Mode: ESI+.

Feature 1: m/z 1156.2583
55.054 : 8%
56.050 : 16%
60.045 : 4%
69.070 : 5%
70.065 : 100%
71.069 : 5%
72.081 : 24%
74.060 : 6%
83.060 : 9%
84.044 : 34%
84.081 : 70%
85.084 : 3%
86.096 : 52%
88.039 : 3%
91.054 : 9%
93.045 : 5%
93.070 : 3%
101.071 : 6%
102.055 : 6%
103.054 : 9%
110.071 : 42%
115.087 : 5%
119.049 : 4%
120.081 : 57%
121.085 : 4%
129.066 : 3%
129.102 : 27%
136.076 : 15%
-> Fragments with one fitting formula: 136.076 C8H10NO+, 129.102 C6H13N2O+, 120.081 C8H10N+, 115.087 C5H11N2O+, 110.071 C5H8N3+, 103.054 C8H7+, 102.055 C4H8NO2+, 101.071 C4H9N2O+, 93.045 C5H5N2+, 91.054 C7H7+, 86.096 C5H12N+, 84.081 C5H10N+, 84.044 C4H6NO+, 83.060 C4H7N2+, 74.060 C3H8NO+, 72.081 C4H10N+, 70.065 C4H8N+, 69.070 C5H9+, 56.050 C3H6N+, 55.054 C4H7+. Possible markers: 136.076 (tyrosine immonium), 120.081 (phenylalanine immonium), 110.071 (histidine immonium). No formula scored well. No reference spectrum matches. Elutes at 4.9 min.

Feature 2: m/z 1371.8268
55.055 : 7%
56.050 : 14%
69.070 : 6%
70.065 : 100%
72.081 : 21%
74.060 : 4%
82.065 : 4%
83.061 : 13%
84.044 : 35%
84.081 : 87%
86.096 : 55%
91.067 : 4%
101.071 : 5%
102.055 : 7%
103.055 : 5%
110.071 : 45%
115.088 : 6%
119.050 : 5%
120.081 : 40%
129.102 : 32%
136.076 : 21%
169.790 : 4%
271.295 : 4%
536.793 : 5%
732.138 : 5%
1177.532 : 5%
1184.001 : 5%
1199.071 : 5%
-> Fragments with one fitting formula: 136.076 C8H10NO+, 129.102 C6H13N2O+, 120.081 C8H10N+, 110.071 C5H8N3+, 103.055 C8H7+, 102.055 C4H8NO2+, 86.096 C5H12N+, 84.081 C5H10N+, 84.044 C4H6NO+, 83.061 C4H7N2+, 72.081 C4H10N+, 70.065 C4H8N+, 69.070 C5H9+, 56.050 C3H6N+, 55.055 C4H7+. Possible markers: 136.076 (tyrosine immonium), 120.081 (phenylalanine immonium), 110.071 (histidine immonium). No formula scored well. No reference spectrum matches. Elutes at 4.8 min.

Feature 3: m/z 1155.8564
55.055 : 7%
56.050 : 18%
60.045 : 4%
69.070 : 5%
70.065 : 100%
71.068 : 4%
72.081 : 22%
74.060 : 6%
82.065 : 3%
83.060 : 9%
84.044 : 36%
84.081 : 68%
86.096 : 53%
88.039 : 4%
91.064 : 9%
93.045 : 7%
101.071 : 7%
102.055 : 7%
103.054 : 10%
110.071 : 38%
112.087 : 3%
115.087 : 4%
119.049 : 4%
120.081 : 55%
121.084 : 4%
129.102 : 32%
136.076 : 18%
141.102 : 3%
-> Fragments with one fitting formula: 136.076 C8H10NO+, 129.102 C6H13N2O+, 120.081 C8H10N+, 110.071 C5H8N3+, 103.054 C8H7+, 102.055 C4H8NO2+, 101.071 C4H9N2O+, 93.045 C5H5N2+, 86.096 C5H12N+, 84.081 C5H10N+, 84.044 C4H6NO+, 83.060 C4H7N2+, 74.060 C3H8NO+, 72.081 C4H10N+, 70.065 C4H8N+, 69.070 C5H9+, 56.050 C3H6N+, 55.055 C4H7+. Possible markers: 136.076 (tyrosine immonium), 120.081 (phenylalanine immonium), 110.071 (histidine immonium). No formula scored well. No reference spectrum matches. Elutes at 4.8 min.

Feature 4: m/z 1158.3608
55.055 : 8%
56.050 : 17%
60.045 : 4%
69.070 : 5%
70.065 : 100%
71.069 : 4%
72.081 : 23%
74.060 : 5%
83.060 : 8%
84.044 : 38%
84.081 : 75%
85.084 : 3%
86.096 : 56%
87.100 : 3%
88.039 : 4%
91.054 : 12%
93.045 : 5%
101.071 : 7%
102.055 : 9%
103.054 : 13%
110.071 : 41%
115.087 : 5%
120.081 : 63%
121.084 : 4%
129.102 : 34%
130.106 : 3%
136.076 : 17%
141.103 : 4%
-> Fragments with one fitting formula: 136.076 C8H10NO+, 129.102 C6H13N2O+, 120.081 C8H10N+, 115.087 C5H11N2O+, 110.071 C5H8N3+, 103.054 C8H7+, 102.055 C4H8NO2+, 101.071 C4H9N2O+, 91.054 C7H7+, 86.096 C5H12N+, 84.081 C5H10N+, 84.044 C4H6NO+, 83.060 C4H7N2+, 74.060 C3H8NO+, 72.081 C4H10N+, 70.065 C4H8N+, 69.070 C5H9+, 56.050 C3H6N+, 55.055 C4H7+. Possible markers: 136.076 (tyrosine immonium), 120.081 (phenylalanine immonium), 110.071 (histidine immonium). No formula scored well. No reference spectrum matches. Elutes at 4.9 min.

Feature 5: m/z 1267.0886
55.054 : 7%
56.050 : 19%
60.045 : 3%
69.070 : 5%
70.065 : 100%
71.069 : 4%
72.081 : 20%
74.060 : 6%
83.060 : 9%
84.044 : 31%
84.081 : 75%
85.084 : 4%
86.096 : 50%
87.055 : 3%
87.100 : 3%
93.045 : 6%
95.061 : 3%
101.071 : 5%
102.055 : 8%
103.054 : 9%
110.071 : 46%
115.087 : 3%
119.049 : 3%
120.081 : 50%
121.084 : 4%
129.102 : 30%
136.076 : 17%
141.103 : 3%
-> Fragments with one fitting formula: 136.076 C8H10NO+, 129.102 C6H13N2O+, 120.081 C8H10N+, 110.071 C5H8N3+, 103.054 C8H7+, 102.055 C4H8NO2+, 93.045 C5H5N2+, 86.096 C5H12N+, 84.081 C5H10N+, 84.044 C4H6NO+, 83.060 C4H7N2+, 74.060 C3H8NO+, 72.081 C4H10N+, 70.065 C4H8N+, 56.050 C3H6N+, 55.054 C4H7+. Possible markers: 136.076 (tyrosine immonium), 120.081 (phenylalanine immonium), 110.071 (histidine immonium). No formula scored well. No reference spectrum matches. Elutes at 4.9 min.

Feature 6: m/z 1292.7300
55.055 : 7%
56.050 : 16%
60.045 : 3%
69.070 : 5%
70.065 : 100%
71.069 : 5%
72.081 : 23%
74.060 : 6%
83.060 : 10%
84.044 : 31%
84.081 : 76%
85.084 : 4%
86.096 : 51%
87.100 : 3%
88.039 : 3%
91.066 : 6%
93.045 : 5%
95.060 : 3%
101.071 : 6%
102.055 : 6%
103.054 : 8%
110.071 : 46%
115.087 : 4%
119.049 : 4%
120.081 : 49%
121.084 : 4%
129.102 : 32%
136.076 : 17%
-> Fragments with one fitting formula: 136.076 C8H10NO+, 129.102 C6H13N2O+, 120.081 C8H10N+, 110.071 C5H8N3+, 103.054 C8H7+, 102.055 C4H8NO2+, 101.071 C4H9N2O+, 86.096 C5H12N+, 84.081 C5H10N+, 84.044 C4H6NO+, 83.060 C4H7N2+, 74.060 C3H8NO+, 72.081 C4H10N+, 70.065 C4H8N+, 56.050 C3H6N+, 55.055 C4H7+. Possible markers: 136.076 (tyrosine immonium), 120.081 (phenylalanine immonium), 110.071 (histidine immonium). No formula scored well. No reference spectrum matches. Elutes at 4.9 min.

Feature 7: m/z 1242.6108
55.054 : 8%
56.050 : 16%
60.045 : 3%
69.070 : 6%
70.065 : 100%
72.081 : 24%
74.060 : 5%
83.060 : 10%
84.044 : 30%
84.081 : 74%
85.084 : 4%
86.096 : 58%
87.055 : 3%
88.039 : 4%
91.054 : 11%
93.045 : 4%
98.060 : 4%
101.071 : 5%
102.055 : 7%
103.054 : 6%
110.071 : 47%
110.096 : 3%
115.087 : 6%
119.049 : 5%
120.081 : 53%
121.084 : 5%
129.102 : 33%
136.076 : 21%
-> Ion formula probably C63H81N14O13+. The selected precursor is its M+1 isotope peak. (p = 0.78). Elutes at 4.9 min.

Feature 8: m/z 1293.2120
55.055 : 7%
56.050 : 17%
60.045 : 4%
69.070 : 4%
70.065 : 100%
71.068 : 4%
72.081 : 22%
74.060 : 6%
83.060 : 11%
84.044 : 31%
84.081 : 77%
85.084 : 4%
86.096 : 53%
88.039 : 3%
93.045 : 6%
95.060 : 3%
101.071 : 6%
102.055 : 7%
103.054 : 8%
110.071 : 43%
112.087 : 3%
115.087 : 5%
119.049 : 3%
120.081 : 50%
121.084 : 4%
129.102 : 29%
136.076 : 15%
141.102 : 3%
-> Fragments with one fitting formula: 136.076 C8H10NO+, 129.102 C6H13N2O+, 120.081 C8H10N+, 110.071 C5H8N3+, 103.054 C8H7+, 102.055 C4H8NO2+, 101.071 C4H9N2O+, 93.045 C5H5N2+, 86.096 C5H12N+, 84.081 C5H10N+, 84.044 C4H6NO+, 83.060 C4H7N2+, 74.060 C3H8NO+, 72.081 C4H10N+, 70.065 C4H8N+, 56.050 C3H6N+, 55.055 C4H7+. Possible markers: 136.076 (tyrosine immonium), 120.081 (phenylalanine immonium), 110.071 (histidine immonium). No formula scored well. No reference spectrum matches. Elutes at 4.9 min.

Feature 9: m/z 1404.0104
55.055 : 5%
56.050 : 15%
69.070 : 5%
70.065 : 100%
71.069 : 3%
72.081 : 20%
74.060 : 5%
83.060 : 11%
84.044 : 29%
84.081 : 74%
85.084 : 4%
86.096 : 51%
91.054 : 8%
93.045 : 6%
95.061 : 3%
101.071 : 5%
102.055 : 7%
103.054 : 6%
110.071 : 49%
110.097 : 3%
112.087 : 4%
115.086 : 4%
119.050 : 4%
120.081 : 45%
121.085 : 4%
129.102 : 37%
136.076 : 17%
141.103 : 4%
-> Fragments with one fitting formula: 136.076 C8H10NO+, 129.102 C6H13N2O+, 120.081 C8H10N+, 110.071 C5H8N3+, 103.054 C8H7+, 102.055 C4H8NO2+, 93.045 C5H5N2+, 91.054 C7H7+, 86.096 C5H12N+, 84.081 C5H10N+, 84.044 C4H6NO+, 83.060 C4H7N2+, 74.060 C3H8NO+, 72.081 C4H10N+, 70.065 C4H8N+, 56.050 C3H6N+, 55.055 C4H7+. Possible markers: 136.076 (tyrosine immonium), 120.081 (phenylalanine immonium), 110.071 (histidine immonium). No formula scored well. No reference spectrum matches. Elutes at 4.9 min.

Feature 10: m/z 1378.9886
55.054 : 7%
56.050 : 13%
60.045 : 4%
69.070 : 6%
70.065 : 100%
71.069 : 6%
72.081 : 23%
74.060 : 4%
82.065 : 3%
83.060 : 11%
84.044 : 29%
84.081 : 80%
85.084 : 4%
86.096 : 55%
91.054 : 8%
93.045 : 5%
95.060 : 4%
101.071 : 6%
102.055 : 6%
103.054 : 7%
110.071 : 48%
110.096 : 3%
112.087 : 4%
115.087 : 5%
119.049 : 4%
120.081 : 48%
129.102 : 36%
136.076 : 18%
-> Fragments with one fitting formula: 136.076 C8H10NO+, 129.102 C6H13N2O+, 120.081 C8H10N+, 115.087 C5H11N2O+, 110.071 C5H8N3+, 103.054 C8H7+, 102.055 C4H8NO2+, 101.071 C4H9N2O+, 91.054 C7H7+, 86.096 C5H12N+, 84.081 C5H10N+, 84.044 C4H6NO+, 83.060 C4H7N2+, 72.081 C4H10N+, 70.065 C4H8N+, 69.070 C5H9+, 56.050 C3H6N+, 55.054 C4H7+. Possible markers: 136.076 (tyrosine immonium), 120.081 (phenylalanine immonium), 110.071 (histidine immonium). No formula scored well. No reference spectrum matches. Elutes at 4.9 min.

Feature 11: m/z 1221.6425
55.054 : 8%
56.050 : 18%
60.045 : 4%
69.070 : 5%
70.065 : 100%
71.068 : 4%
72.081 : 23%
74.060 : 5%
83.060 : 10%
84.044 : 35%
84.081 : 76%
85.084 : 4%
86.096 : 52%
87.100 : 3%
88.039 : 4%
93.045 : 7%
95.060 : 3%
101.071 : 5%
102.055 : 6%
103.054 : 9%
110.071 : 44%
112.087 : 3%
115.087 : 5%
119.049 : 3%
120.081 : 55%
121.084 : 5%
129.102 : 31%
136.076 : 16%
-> Fragments with one fitting formula: 136.076 C8H10NO+, 129.102 C6H13N2O+, 120.081 C8H10N+, 110.071 C5H8N3+, 103.054 C8H7+, 102.055 C4H8NO2+, 101.071 C4H9N2O+, 93.045 C5H5N2+, 86.096 C5H12N+, 84.081 C5H10N+, 84.044 C4H6NO+, 83.060 C4H7N2+, 74.060 C3H8NO+, 72.081 C4H10N+, 70.065 C4H8N+, 56.050 C3H6N+, 55.054 C4H7+. Possible markers: 136.076 (tyrosine immonium), 120.081 (phenylalanine immonium), 110.071 (histidine immonium). No formula scored well. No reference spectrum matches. Elutes at 4.8 min.

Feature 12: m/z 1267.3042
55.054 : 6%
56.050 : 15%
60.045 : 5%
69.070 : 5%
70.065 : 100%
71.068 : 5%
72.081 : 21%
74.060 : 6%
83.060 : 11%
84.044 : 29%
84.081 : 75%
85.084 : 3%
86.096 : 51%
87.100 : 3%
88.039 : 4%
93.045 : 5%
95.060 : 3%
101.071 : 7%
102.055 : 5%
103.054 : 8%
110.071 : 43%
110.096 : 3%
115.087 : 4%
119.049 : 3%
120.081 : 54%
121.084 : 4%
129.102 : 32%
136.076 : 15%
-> Fragments with one fitting formula: 136.076 C8H10NO+, 129.102 C6H13N2O+, 120.081 C8H10N+, 110.071 C5H8N3+, 103.054 C8H7+, 102.055 C4H8NO2+, 101.071 C4H9N2O+, 86.096 C5H12N+, 84.081 C5H10N+, 84.044 C4H6NO+, 83.060 C4H7N2+, 74.060 C3H8NO+, 72.081 C4H10N+, 70.065 C4H8N+, 56.050 C3H6N+, 55.054 C4H7+. Possible markers: 136.076 (tyrosine immonium), 120.081 (phenylalanine immonium), 110.071 (histidine immonium). No formula scored well. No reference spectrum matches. Elutes at 4.9 min.

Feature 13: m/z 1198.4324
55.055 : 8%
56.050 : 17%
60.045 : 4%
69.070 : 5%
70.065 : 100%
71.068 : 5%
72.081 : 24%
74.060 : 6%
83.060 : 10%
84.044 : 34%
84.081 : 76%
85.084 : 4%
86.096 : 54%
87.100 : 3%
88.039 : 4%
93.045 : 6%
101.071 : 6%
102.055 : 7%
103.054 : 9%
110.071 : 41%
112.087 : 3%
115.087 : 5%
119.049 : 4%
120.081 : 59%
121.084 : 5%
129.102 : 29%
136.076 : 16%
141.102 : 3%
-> Fragments with one fitting formula: 136.076 C8H10NO+, 129.102 C6H13N2O+, 120.081 C8H10N+, 110.071 C5H8N3+, 103.054 C8H7+, 102.055 C4H8NO2+, 101.071 C4H9N2O+, 93.045 C5H5N2+, 86.096 C5H12N+, 84.081 C5H10N+, 84.044 C4H6NO+, 83.060 C4H7N2+, 74.060 C3H8NO+, 72.081 C4H10N+, 70.065 C4H8N+, 56.050 C3H6N+, 55.055 C4H7+. Possible markers: 136.076 (tyrosine immonium), 120.081 (phenylalanine immonium), 110.071 (histidine immonium). No formula scored well. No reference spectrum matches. Elutes at 4.8 min.

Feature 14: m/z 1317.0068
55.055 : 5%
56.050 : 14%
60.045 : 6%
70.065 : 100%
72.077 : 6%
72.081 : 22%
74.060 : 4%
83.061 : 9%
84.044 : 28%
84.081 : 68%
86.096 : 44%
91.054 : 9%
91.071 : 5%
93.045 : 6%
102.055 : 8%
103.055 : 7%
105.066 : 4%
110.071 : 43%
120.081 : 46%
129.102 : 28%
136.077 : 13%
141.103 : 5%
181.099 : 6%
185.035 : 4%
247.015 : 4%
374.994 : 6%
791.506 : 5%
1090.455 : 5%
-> Fragments with one fitting formula: 141.103 C7H13N2O+, 129.102 C6H13N2O+, 120.081 C8H10N+, 110.071 C5H8N3+, 103.055 C8H7+, 102.055 C4H8NO2+, 93.045 C5H5N2+, 91.054 C7H7+, 86.096 C5H12N+, 84.081 C5H10N+, 84.044 C4H6NO+, 83.061 C4H7N2+, 72.081 C4H10N+, 70.065 C4H8N+, 60.045 C2H6NO+, 56.050 C3H6N+, 55.055 C4H7+. Possible markers: 120.081 (phenylalanine immonium), 110.071 (histidine immonium), 86.096 (leucine or isoleucine immonium). No formula scored well. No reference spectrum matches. Elutes at 4.8 min.

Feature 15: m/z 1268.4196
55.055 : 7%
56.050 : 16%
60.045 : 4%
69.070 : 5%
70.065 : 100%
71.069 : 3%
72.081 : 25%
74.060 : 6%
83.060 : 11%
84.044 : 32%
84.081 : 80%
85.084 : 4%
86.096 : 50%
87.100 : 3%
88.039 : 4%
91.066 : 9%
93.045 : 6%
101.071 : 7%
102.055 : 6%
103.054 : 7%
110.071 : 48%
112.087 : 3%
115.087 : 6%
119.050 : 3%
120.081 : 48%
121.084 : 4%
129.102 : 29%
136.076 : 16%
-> Fragments with one fitting formula: 136.076 C8H10NO+, 129.102 C6H13N2O+, 120.081 C8H10N+, 115.087 C5H11N2O+, 110.071 C5H8N3+, 103.054 C8H7+, 102.055 C4H8NO2+, 101.071 C4H9N2O+, 93.045 C5H5N2+, 86.096 C5H12N+, 84.081 C5H10N+, 84.044 C4H6NO+, 83.060 C4H7N2+, 74.060 C3H8NO+, 72.081 C4H10N+, 70.065 C4H8N+, 56.050 C3H6N+, 55.055 C4H7+. Possible markers: 136.076 (tyrosine immonium), 120.081 (phenylalanine immonium), 110.071 (histidine immonium). No formula scored well. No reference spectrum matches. Elutes at 4.9 min.

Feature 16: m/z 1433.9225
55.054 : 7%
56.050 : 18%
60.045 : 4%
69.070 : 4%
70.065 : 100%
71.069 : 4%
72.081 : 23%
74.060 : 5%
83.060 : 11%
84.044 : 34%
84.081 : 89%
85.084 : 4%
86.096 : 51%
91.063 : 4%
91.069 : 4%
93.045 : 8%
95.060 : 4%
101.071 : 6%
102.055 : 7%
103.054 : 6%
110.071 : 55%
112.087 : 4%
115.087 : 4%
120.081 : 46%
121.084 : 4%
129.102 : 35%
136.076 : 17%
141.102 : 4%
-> Fragments with one fitting formula: 136.076 C8H10NO+, 129.102 C6H13N2O+, 120.081 C8H10N+, 110.071 C5H8N3+, 103.054 C8H7+, 102.055 C4H8NO2+, 101.071 C4H9N2O+, 93.045 C5H5N2+, 86.096 C5H12N+, 84.081 C5H10N+, 84.044 C4H6NO+, 83.060 C4H7N2+, 74.060 C3H8NO+, 72.081 C4H10N+, 70.065 C4H8N+, 56.050 C3H6N+, 55.054 C4H7+. Possible markers: 136.076 (tyrosine immonium), 120.081 (phenylalanine immonium), 110.071 (histidine immonium). No formula scored well. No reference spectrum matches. Elutes at 4.8 min.

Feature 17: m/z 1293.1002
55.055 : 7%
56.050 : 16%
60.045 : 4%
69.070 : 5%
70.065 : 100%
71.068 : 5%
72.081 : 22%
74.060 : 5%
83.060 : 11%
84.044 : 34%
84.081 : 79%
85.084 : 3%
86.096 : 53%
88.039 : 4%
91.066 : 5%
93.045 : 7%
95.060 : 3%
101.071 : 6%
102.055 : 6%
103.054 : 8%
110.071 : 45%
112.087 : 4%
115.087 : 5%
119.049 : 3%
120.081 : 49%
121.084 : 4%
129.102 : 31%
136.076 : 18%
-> Fragments with one fitting formula: 136.076 C8H10NO+, 129.102 C6H13N2O+, 120.081 C8H10N+, 115.087 C5H11N2O+, 110.071 C5H8N3+, 103.054 C8H7+, 102.055 C4H8NO2+, 101.071 C4H9N2O+, 93.045 C5H5N2+, 86.096 C5H12N+, 84.081 C5H10N+, 84.044 C4H6NO+, 83.060 C4H7N2+, 74.060 C3H8NO+, 72.081 C4H10N+, 70.065 C4H8N+, 69.070 C5H9+, 56.050 C3H6N+, 55.055 C4H7+. Possible markers: 136.076 (tyrosine immonium), 120.081 (phenylalanine immonium), 110.071 (histidine immonium). No formula scored well. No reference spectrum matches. Elutes at 4.8 min.

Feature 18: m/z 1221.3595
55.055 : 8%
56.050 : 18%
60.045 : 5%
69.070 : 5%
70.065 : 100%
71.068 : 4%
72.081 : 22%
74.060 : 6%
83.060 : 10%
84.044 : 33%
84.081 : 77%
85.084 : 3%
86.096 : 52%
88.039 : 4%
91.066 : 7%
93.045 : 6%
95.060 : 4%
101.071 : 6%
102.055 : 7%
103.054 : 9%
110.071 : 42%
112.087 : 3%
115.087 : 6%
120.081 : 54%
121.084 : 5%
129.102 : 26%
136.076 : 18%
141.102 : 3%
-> Fragments with one fitting formula: 136.076 C8H10NO+, 129.102 C6H13N2O+, 120.081 C8H10N+, 115.087 C5H11N2O+, 110.071 C5H8N3+, 103.054 C8H7+, 102.055 C4H8NO2+, 101.071 C4H9N2O+, 93.045 C5H5N2+, 86.096 C5H12N+, 84.081 C5H10N+, 84.044 C4H6NO+, 83.060 C4H7N2+, 74.060 C3H8NO+, 72.081 C4H10N+, 70.065 C4H8N+, 56.050 C3H6N+, 55.055 C4H7+. Possible markers: 136.076 (tyrosine immonium), 120.081 (phenylalanine immonium), 110.071 (histidine immonium). No formula scored well. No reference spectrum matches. Elutes at 4.8 min.

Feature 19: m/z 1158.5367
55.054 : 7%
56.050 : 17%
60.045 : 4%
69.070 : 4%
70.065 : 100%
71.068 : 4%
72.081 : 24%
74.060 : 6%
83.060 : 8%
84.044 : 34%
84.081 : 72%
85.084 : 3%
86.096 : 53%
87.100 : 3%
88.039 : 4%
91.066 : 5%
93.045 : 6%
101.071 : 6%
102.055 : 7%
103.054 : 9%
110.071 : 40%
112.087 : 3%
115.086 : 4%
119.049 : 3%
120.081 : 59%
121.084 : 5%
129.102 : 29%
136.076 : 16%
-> Fragments with one fitting formula: 136.076 C8H10NO+, 129.102 C6H13N2O+, 120.081 C8H10N+, 110.071 C5H8N3+, 103.054 C8H7+, 102.055 C4H8NO2+, 101.071 C4H9N2O+, 93.045 C5H5N2+, 86.096 C5H12N+, 84.081 C5H10N+, 84.044 C4H6NO+, 83.060 C4H7N2+, 74.060 C3H8NO+, 72.081 C4H10N+, 70.065 C4H8N+, 56.050 C3H6N+, 55.054 C4H7+. Possible markers: 136.076 (tyrosine immonium), 120.081 (phenylalanine immonium), 110.071 (histidine immonium). No formula scored well. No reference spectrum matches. Elutes at 4.8 min.

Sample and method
Source: Mus musculus
MS platform: Q Exactive
Study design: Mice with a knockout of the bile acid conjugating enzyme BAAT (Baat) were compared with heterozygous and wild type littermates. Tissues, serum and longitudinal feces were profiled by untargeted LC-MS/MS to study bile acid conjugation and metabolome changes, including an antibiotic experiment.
Material: blood serum
Extract: 70% methanol
Project: BAAT knockout mouse metabolome
